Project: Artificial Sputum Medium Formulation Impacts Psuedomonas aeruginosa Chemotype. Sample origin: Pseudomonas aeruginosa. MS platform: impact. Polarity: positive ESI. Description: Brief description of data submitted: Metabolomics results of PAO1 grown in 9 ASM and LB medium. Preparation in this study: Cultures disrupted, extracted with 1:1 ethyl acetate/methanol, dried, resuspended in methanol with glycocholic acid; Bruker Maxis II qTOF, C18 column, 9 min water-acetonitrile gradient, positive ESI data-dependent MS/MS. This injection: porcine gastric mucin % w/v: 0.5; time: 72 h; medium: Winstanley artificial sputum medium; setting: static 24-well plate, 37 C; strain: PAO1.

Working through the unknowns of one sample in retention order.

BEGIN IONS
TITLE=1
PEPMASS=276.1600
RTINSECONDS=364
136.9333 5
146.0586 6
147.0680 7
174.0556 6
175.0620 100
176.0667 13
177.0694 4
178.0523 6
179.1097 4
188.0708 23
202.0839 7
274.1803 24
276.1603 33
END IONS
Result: Likely formula C16H21NO3 ([M+H]+, ion C16H22NO3+). A better scan would help confirm this. (p = 0.83).
Ranked candidates for C16H21NO3 [M+H]+: 8% 3-hydroxy-2-(7-hydroxyheptyl)-1H-quinolin-4-one, OCCCCCCCc1nc2ccccc2c(O)c1O (in silico); 3% CCCC(O)CCCc1nc2ccccc2c(O)c1O (in silico); 89% something else
Peak formulas, by exact mass: m/z 276.1603 precursor; m/z 188.0708 C11H10NO2+; m/z 175.0620 C10H9NO2+•; m/z 174.0556 C10H8NO2+

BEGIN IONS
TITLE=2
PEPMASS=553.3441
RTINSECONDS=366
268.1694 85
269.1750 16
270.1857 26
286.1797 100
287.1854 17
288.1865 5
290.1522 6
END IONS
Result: Ranked ion formulas (unconfirmed): C27H50N2NaO8+ (86% of fragment height). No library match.

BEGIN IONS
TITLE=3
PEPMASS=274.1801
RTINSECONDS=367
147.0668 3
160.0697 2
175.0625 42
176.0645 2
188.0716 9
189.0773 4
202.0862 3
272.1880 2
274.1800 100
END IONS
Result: Likely formula C17H23NO2 ([M+H]+, ion C17H24NO2+). Class: Quinolines and derivatives. A better scan would help confirm this. (p = 0.86).
Peak formulas, by exact mass: m/z 274.1800 precursor; m/z 202.0862 C12H12NO2+; m/z 175.0625 C10H9NO2+•

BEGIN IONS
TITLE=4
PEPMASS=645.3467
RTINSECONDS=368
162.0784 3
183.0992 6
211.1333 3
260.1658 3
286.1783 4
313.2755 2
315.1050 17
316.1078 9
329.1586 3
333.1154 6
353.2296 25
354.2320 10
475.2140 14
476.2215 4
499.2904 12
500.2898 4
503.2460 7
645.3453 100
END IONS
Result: Likely formula C30H54O13 ([M+Na]+, ion C30H54NaO13+). (p = 0.77).
Ranked candidates for C30H54O13 [M+Na]+: 39% CCCCCCCC(CC(=O)O)OC(=O)CC(CCCCC)OC1OC(C)C(O)C(O)C1OC1OC(C)C(O)C(O)C1O; 5% CCCCCCCC(CC(=O)OC(CCCCC)CC(=O)O)OC1OC(C)C(O)C(O)C1OC1OC(C)C(O)C(O)C1O; 56% something else
Peak formulas, by exact mass: m/z 645.3453 precursor; m/z 499.2904 C26H43O9+; m/z 333.1154 C12H22NaO9+; m/z 329.1586 C16H25O7+; m/z 315.1050 C12H20NaO8+; m/z 211.1333 C12H19O3+; m/z 183.0992 C8H16NaO3+

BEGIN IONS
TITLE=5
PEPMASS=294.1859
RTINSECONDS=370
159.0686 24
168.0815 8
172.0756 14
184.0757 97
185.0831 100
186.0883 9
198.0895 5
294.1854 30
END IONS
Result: Ranked ion formulas (unconfirmed): C20H24NO+ (67% of fragment height). Top candidate: [M+H]+ of C20H23NO. If C20H24NO+: peaks explained: 184.0757 C12H10NO+, 172.0756 C11H10NO+, 168.0815 C12H10N+. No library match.

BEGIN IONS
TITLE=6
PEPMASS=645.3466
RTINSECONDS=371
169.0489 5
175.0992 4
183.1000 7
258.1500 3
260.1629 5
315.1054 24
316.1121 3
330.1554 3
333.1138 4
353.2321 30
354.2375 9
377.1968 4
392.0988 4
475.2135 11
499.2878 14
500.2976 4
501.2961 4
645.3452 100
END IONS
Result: Ion formula probably C30H54NaO13+. A better scan would help confirm this. (p = 0.76).
Peak formulas, by exact mass: m/z 645.3452 precursor; m/z 499.2878 C24H44NaO9+; m/z 475.2135 C20H36NaO11+; m/z 353.2321 C20H33O5+; m/z 333.1138 C12H22NaO9+; m/z 183.1000 C8H16NaO3+; m/z 169.0489 C8H9O4+

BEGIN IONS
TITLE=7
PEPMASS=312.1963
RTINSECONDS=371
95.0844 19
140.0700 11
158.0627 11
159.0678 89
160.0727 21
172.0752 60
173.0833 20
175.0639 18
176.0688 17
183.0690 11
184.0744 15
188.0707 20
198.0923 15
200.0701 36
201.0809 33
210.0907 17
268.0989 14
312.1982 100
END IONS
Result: Ranked ion formulas (unconfirmed): C20H26NO2+ (53% of fragment height). Top candidate: [M+H]+ of C20H25NO2. If C20H26NO2+: fragments: 210.0907 C14H12NO+, 200.0701 C12H10NO2+, 188.0707 C11H10NO2+, 184.0744 C12H10NO+, 172.0752 C11H10NO+, 140.0700 C7H10NO2+, 95.0844 C7H11+. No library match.

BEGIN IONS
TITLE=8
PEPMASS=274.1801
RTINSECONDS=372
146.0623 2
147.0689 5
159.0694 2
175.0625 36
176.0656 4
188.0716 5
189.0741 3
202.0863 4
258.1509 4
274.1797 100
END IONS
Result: Likely formula C17H23NO2 ([M+H]+, ion C17H24NO2+). Class: Quinolines and derivatives. A better scan would help confirm this. (p = 0.86).
Peak formulas, by exact mass: m/z 274.1797 precursor; m/z 202.0863 C12H12NO2+; m/z 175.0625 C10H9NO2+•
